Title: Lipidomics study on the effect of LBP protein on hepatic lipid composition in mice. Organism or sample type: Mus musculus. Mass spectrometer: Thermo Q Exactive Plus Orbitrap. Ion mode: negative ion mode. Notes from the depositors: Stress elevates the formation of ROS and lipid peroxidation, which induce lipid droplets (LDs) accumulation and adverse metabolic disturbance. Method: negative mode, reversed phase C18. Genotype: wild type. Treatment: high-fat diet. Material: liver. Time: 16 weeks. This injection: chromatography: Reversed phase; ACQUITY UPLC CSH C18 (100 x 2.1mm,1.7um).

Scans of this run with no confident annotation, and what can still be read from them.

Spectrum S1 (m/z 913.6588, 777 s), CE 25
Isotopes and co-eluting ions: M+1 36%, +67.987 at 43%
112.9838 (100) <C2H2NaO4->
785.6508 (18)
Annotation: Ion formula probably C48H95N2NaO10P-. This ion alone may not settle the call.

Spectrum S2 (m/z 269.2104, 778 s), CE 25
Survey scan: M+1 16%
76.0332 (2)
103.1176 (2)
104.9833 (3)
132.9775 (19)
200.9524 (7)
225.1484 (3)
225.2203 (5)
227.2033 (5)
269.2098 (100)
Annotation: Composition C16H29O3-; not identified further. A better scan would help confirm this.

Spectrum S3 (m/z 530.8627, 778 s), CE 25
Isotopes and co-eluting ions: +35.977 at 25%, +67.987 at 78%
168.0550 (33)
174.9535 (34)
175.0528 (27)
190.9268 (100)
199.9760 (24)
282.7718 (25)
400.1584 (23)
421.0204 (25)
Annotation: Reads as inorganic or metal-containing ion. A better scan would help confirm this.

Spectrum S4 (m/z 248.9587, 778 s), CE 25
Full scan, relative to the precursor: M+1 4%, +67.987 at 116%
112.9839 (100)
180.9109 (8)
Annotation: Reads as inorganic or metal-containing ion. A better scan would help confirm this.

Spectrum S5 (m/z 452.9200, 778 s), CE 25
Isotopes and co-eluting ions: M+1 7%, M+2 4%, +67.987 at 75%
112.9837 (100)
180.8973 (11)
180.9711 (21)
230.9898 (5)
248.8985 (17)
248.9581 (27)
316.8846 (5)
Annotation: Reads as inorganic or metal-containing ion.

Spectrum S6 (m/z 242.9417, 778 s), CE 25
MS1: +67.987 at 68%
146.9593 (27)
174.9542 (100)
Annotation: Reads as inorganic or metal-containing ion. A better scan would help confirm this.

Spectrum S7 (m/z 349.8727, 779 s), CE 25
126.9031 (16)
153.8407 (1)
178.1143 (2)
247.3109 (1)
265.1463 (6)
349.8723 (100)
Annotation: Reads as inorganic or metal-containing ion. A better scan would help confirm this.

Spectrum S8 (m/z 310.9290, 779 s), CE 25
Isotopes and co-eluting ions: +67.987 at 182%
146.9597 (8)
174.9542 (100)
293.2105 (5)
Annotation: Reads as inorganic or metal-containing ion.

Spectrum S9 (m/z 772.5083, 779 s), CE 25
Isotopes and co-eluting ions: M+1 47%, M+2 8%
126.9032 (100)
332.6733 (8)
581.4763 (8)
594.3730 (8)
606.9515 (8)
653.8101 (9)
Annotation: Ion formula probably C41H75NO10P-. Much of the strong signal is not assigned to this ion.

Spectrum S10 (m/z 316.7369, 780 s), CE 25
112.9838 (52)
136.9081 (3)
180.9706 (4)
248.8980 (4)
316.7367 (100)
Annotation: Reads as inorganic or metal-containing ion. The spectrum may be mixed.

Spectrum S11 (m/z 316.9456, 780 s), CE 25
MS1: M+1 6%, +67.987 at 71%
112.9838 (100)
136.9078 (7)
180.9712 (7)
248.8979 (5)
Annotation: Reads as inorganic or metal-containing ion.

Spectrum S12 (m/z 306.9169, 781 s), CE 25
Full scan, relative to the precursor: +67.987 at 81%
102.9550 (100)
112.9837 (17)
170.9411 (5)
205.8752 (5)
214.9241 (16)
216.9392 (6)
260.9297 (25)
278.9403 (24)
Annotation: Reads as inorganic or metal-containing ion.

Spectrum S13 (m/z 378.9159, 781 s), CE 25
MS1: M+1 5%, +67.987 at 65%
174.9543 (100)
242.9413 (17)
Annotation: Reads as inorganic or metal-containing ion.

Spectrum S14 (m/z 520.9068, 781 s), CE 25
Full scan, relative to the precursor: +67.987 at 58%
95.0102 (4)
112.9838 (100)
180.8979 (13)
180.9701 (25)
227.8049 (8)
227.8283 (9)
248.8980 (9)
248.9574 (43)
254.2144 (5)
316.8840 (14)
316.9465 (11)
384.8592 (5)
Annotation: Reads as inorganic or metal-containing ion.

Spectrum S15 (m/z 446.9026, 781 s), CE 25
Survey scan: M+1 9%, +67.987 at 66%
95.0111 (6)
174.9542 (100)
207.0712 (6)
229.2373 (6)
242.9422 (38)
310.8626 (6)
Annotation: Reads as inorganic or metal-containing ion.

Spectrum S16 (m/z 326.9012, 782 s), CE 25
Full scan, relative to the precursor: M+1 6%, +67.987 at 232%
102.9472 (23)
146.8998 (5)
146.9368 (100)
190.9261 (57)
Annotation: Reads as inorganic or metal-containing ion.

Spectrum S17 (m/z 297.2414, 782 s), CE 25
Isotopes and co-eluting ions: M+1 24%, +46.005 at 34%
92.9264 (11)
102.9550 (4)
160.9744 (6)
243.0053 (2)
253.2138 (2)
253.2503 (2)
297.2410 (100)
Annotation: Reads as inorganic or metal-containing ion.

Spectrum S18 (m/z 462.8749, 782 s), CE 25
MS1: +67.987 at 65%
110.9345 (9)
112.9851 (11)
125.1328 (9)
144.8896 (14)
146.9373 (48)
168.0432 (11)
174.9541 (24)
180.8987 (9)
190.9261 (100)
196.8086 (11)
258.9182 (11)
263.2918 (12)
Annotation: Reads as inorganic or metal-containing ion.

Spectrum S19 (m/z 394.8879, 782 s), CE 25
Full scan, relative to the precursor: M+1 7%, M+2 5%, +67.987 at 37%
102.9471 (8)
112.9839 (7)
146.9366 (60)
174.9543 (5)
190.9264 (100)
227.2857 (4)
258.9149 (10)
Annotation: Reads as inorganic or metal-containing ion.
